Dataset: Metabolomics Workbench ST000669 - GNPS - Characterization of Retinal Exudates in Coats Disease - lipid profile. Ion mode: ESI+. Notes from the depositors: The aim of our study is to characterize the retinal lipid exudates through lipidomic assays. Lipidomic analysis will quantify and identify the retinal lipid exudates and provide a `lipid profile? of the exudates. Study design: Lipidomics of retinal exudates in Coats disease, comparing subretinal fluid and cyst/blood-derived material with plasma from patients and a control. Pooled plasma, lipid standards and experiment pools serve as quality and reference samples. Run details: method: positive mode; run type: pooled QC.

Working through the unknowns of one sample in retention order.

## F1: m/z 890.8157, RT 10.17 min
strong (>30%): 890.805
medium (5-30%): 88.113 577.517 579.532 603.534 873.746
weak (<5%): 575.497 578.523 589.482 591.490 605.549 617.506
The ion is C56H108NO6+. A better scan would help confirm this.

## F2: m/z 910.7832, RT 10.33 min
strong (>30%): 910.784 [precursor]
medium (5-30%): 563.500 [C36H67O4+] 589.516 [C38H69O4+] 892.849 893.756 [C58H101O6+]
weak (<5%): 203.178 [C15H23+] 262.253 [C18H32N+] 264.268 [C18H34N+] 269.229 287.236 [C20H31O+] 295.242 313.259 327.288 [C20H39O3+] 339.293 565.517 [C36H69O4+] 577.518 [C37H69O4+] 587.506 [C38H67O4+] 591.534 [C38H71O4+] 599.497 601.522 611.504 [C40H67O4+] 612.609 [C42H78NO+] 613.515 [C40H69O4+] 614.623 [C42H80NO+] 615.531 [C40H71O4+] 623.505 [C41H67O4+] 625.511 630.613 [C42H80NO2+] 637.511 651.529 809.577 828.716 [C56H94NO3+] 907.869
The ion is C58H104NO6+. Confidence 0.99.

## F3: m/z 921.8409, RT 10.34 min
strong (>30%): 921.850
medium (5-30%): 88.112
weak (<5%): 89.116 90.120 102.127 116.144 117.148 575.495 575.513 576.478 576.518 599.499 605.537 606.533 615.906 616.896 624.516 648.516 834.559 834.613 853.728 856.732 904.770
Small ions: 116.144 C7H18N+, 88.112 C5H14N+. Formula: undetermined. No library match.

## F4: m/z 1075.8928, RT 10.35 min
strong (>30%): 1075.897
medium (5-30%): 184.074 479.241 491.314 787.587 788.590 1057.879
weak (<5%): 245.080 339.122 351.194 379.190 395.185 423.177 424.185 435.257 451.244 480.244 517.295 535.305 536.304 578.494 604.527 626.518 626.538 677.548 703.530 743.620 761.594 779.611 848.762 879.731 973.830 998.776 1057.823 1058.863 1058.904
Losses from the precursor: NH3 to 1058.863, H2O to 1057.879. Formula: undetermined. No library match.

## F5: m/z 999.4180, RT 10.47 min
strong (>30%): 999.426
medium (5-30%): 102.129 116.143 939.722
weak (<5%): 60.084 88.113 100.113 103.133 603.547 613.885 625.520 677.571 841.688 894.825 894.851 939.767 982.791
Small ions: 116.143 C7H18N+, 88.113 C5H14N+. Formula: undetermined. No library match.

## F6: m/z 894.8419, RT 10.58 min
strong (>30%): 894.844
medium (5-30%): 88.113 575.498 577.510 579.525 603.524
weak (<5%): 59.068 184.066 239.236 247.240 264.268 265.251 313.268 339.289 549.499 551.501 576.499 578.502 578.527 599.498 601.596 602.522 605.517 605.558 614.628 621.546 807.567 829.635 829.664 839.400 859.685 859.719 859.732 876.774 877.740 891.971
The ion is C56H112NO6+.

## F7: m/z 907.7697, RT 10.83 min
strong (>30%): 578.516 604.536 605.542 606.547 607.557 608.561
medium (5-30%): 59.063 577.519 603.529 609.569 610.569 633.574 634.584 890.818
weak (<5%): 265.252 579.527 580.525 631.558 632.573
The ion is C57H104NaO6+. Another ion of the same compound would help confirm this.

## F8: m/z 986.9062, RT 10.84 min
strong (>30%): 986.905 [precursor]
medium (5-30%): 102.128
weak (<5%): 88.112 100.112 130.163 579.524 604.542 [C39H72O4+•] 606.551 665.576 866.820 [C54H108NO6+] 874.100 885.747 926.786
Ion formula probably C63H120NO6+. Confidence 0.80.

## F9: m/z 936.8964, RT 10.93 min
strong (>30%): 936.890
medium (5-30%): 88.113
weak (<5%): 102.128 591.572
Ion formula probably C59H118NO6+. A better scan would help confirm this. Confidence 0.69.

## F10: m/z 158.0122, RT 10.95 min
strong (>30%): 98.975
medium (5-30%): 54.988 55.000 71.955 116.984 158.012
Reads as inorganic or metal-containing ion. Confidence 0.80.

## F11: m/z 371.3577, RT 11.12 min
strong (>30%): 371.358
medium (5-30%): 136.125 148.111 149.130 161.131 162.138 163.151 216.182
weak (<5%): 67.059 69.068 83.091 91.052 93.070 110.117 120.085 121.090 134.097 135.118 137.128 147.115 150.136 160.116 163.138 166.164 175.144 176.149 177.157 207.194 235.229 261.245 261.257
Ion formula probably C27H45+. What was isolated is the M+2 isotope of that ion.

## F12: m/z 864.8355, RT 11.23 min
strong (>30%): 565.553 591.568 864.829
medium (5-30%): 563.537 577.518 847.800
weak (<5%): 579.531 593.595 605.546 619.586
Formula: undetermined. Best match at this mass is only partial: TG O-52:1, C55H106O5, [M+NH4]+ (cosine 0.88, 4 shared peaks).

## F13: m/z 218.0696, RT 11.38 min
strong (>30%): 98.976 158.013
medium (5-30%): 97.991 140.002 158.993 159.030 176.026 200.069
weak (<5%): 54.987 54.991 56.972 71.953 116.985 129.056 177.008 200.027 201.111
Reads as calcium adduct ion (CaC7H16NO4+). Confidence 0.62.

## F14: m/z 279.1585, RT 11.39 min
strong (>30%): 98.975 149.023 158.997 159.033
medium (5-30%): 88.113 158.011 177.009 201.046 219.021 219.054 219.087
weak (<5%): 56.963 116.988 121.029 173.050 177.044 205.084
Reads as calcium adduct ion (CaC10H27N2O4+). Confidence 0.73.

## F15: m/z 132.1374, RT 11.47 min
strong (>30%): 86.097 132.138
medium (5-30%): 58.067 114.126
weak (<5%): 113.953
Ion formula probably C7H18NO+. A better scan would help confirm this.

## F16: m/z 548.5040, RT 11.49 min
strong (>30%): 149.058 419.353 [C27H47O3+] 475.412 [C31H55O3+] 548.501 [precursor]
medium (5-30%): 102.128 107.049 [C7H7O+] 121.066 [C8H9O+] 163.113 167.072 317.107 451.341 489.250 531.396 531.477 [C35H63O3+]
weak (<5%): 88.116 205.122 219.173 223.128 335.111 451.359 489.221
[M+NH4]+ of C35H62O3; probably Irganox 1076, CCCCCCCCCCCCCCCCCCOC(=O)CCc1cc(C(C)(C)C)c(O)c(C(C)(C)C)c1 or a near isomer. Confidence 0.86.
Ranked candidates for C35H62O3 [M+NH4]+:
  0.38 Irganox 1076, CCCCCCCCCCCCCCCCCCOC(=O)CCc1cc(C(C)(C)C)c(O)c(C(C)(C)C)c1
  0.03 octadecyl 3-(2,3-ditert-butyl-4-hydroxyphenyl)propanoate, CCCCCCCCCCCCCCCCCCOC(=O)CCc1ccc(O)c(C(C)(C)C)c1C(C)(C)C
  0.59 something else
